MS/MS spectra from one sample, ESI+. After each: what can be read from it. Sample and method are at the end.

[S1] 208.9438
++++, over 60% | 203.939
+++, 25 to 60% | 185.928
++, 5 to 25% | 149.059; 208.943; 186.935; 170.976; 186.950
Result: Reads as inorganic or metal-containing ion. tR 0.7 min.

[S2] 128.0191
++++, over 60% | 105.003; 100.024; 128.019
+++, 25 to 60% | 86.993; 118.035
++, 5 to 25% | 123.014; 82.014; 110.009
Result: Reads as magnesium adduct ion (MgC3H6NO3+). tR 0.8 min.

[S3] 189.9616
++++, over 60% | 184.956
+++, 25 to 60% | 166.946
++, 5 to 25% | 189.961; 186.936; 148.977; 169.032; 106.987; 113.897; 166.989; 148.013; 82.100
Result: Reads as inorganic or metal-containing ion. tR 0.8 min.

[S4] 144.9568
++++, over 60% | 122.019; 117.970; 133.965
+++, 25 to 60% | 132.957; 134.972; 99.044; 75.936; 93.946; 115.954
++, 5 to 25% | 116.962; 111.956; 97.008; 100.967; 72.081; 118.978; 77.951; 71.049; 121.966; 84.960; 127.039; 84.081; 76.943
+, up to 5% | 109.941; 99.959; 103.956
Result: Mass differences fit CO to 116.962, CO2 to 100.967. tR 0.8 min.

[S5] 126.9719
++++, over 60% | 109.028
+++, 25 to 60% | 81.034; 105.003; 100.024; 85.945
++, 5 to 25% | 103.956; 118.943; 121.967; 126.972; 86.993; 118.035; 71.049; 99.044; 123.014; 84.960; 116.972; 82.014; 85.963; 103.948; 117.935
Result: Unknown. tR 0.8 min.

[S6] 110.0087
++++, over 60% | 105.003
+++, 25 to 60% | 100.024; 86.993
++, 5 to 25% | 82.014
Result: Reads as magnesium adduct ion (MgC3H4NO2+). tR 0.8 min.

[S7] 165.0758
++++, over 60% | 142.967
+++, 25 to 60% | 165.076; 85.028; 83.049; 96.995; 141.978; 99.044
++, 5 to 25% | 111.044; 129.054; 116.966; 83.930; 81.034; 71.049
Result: Likely formula C6H12O5 ([M+H]+, ion C6H13O5+). tR 0.7 min.

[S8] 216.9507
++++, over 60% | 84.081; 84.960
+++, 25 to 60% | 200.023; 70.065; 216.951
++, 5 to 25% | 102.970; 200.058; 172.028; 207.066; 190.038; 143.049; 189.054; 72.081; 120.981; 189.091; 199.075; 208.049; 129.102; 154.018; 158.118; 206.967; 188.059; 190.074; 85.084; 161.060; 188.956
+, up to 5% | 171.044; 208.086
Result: Reads as inorganic or metal-containing ion. This scan alone may not settle the call. tR 0.8 min.

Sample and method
Organisms in the study include: Penicillium, Ampelomyces
MS platform: Q Exactive
Preparation in this study: Fungal mycelium culture extract, LC-MS/MS on Q Exactive with Scherzo column and inclusion list for leucinostatins and streptomycins; inter-sample blank injections.
Time: 1 week
Method: Q Exactive, Scherzo column
Material: fungal mycelium culture extract
Title: Fungal symbiont annotation validation
